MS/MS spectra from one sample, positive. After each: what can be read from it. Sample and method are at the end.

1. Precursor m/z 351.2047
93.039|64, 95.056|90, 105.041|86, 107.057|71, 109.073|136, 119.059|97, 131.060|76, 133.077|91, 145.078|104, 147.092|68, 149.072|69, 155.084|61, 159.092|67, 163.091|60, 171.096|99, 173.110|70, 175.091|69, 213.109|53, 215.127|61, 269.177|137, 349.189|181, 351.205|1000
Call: Small ions: 131.060 C8H7N2+. Retention 232 s.

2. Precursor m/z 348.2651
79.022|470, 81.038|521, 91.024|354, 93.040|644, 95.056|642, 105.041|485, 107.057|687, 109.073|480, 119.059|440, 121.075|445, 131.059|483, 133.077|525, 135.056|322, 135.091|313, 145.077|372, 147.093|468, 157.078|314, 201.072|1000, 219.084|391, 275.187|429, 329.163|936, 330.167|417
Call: Tentative composition C20H34N3O2+. Much of the strong signal is not assigned to this ion. Retention 233 s.

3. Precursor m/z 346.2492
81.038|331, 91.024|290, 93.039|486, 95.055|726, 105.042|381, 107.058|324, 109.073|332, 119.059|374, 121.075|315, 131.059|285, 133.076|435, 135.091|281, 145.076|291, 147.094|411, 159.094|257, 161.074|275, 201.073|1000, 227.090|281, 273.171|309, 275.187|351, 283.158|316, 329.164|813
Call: Small ions: 145.076 C9H9N2+, 135.091 C8H11N2+, 133.076 C8H9N2+. Retention 234 s.

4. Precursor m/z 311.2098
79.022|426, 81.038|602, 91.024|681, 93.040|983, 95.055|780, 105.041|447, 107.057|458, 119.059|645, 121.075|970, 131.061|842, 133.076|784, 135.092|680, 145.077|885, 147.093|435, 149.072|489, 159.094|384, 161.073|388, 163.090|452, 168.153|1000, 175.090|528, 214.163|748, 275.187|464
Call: Precursor loses 2 H2O to 275.187. Small ions: 135.092 C8H11N2+, 133.076 C8H9N2+, 131.061 C8H7N2+. Retention 235 s.

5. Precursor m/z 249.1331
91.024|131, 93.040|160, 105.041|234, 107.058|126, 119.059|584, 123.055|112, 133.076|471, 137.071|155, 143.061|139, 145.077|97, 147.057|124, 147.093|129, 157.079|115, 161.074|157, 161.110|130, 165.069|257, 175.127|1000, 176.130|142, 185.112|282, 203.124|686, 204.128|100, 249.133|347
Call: Small ions: 137.071 C7H9N2O+, 133.076 C8H9N2+. Retention 236 s.

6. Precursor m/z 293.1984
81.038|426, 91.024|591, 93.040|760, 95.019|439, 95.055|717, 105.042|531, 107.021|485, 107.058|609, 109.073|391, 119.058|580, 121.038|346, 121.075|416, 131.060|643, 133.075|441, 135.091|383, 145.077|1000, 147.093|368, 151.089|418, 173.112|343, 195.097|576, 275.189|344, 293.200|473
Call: Small ions: 135.091 C8H11N2+, 133.075 C8H9N2+, 131.060 C8H7N2+, 121.075 C7H9N2+. Retention 236 s.

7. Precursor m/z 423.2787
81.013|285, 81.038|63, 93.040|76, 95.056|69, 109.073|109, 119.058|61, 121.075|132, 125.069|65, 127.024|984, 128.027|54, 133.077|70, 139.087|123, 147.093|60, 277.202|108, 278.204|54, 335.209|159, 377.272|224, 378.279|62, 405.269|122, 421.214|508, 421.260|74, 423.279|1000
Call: Precursor loses CH2O2 to 377.272. Small ions: 139.087 C7H11N2O+. Retention 238 s.

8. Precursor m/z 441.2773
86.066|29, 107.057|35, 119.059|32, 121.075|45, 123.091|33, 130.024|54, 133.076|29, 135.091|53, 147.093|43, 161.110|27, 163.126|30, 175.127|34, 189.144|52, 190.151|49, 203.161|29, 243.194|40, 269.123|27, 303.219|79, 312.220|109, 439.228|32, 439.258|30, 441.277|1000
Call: Tentative composition C27H33N6+. Retention 244 s.

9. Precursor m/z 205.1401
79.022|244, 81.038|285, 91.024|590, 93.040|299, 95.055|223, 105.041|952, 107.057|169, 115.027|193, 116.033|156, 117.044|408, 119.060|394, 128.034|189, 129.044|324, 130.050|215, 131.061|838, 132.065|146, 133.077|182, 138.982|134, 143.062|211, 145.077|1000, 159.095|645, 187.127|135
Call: Not annotated. Retention 246 s.

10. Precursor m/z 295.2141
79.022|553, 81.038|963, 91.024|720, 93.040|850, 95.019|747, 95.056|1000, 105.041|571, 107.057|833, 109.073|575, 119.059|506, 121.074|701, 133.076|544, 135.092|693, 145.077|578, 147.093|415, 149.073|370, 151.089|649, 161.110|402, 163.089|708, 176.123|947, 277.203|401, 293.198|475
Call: Precursor loses H2O to 277.203. Small ions: 135.092 C8H11N2+, 133.076 C8H9N2+. Retention 246 s.

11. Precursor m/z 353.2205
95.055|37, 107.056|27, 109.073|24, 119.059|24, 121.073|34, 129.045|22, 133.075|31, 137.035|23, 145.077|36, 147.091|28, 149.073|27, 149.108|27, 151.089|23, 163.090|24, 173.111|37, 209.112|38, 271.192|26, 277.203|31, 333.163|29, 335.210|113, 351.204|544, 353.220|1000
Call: Tentative composition C20H30N2NaO2+. A better scan would help confirm this. Retention 247 s.

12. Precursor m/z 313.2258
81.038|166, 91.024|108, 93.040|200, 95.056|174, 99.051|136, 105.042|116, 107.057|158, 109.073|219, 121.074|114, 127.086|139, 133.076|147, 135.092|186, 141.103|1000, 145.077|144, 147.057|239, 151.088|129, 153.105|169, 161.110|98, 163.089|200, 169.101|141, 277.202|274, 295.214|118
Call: Precursor loses H2O to 295.214. Small ions: 169.101 C13H13+, 141.103 C7H13N2O+, 135.092 C8H11N2+, 133.076 C8H9N2+. Retention 247 s.

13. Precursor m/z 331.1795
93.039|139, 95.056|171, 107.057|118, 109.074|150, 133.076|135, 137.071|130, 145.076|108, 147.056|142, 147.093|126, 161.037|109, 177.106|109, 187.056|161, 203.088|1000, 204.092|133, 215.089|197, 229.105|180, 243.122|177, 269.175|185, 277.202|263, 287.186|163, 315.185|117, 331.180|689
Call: Small ions: 145.076 C9H9N2+, 133.076 C8H9N2+. Retention 247 s.

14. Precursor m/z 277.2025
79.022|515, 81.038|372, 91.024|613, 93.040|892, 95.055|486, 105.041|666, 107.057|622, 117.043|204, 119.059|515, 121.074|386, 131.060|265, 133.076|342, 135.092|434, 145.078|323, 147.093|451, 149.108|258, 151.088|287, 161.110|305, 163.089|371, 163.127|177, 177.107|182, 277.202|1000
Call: Small ions: 135.092 C8H11N2+, 133.076 C8H9N2+, 131.060 C8H7N2+. Retention 249 s.

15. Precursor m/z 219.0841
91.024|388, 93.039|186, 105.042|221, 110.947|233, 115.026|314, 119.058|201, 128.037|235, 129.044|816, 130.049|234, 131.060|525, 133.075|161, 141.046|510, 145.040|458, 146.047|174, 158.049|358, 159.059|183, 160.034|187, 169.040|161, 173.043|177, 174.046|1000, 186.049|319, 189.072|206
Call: Precursor loses CH2O to 189.072. Retention 249 s.

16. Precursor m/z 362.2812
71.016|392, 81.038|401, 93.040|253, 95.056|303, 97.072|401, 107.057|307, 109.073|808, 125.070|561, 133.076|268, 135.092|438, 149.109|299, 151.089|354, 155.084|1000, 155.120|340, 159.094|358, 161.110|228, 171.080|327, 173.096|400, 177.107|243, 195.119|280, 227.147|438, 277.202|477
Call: Small ions: 135.092 C8H11N2+, 133.076 C8H9N2+. Retention 251 s.

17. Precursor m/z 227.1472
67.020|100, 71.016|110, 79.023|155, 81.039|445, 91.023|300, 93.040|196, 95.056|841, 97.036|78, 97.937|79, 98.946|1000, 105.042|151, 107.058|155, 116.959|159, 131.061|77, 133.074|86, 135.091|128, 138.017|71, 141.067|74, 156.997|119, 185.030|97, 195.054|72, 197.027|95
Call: Unassigned. Retention 252 s.

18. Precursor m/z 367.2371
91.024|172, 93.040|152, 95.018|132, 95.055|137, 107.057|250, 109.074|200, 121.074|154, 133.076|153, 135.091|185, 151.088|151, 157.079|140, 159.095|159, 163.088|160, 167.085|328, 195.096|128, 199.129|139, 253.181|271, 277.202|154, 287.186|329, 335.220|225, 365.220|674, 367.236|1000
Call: Small ions: 135.091 C8H11N2+, 133.076 C8H9N2+. Retention 258 s.

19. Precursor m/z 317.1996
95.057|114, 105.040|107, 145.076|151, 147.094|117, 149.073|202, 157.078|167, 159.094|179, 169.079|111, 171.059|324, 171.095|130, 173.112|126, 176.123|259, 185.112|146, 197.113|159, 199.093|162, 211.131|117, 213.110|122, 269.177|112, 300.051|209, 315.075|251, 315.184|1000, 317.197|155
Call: Small ions: 145.076 C9H9N2+. Retention 258 s.

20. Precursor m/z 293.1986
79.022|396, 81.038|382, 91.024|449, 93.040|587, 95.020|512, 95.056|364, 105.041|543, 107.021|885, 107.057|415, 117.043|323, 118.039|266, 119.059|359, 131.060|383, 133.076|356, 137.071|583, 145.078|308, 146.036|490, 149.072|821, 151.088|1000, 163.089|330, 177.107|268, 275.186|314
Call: Small ions: 133.076 C8H9N2+, 131.060 C8H7N2+. Retention 259 s.

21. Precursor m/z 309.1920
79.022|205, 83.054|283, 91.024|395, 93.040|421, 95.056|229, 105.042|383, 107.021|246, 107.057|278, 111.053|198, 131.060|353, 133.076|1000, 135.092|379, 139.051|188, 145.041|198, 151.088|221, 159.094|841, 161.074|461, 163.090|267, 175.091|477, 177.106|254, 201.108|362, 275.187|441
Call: Small ions: 135.092 C8H11N2+, 133.076 C8H9N2+, 131.060 C8H7N2+. Retention 262 s.

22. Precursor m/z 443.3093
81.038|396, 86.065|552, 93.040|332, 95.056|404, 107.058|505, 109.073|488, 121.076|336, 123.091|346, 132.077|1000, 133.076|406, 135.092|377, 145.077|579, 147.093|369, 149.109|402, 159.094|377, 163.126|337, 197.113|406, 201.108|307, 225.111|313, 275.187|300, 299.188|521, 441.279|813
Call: Small ions: 133.076 C8H9N2+, 121.076 C7H9N2+. Retention 262 s.

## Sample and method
Source: Amanita constricta
Mass spectrometer: impact HD
Material: mushroom fruiting body tissue
Setting: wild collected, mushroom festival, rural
Extract: methanol
Study: Mount Pisgah Mushrooms 2019 Samples
Repository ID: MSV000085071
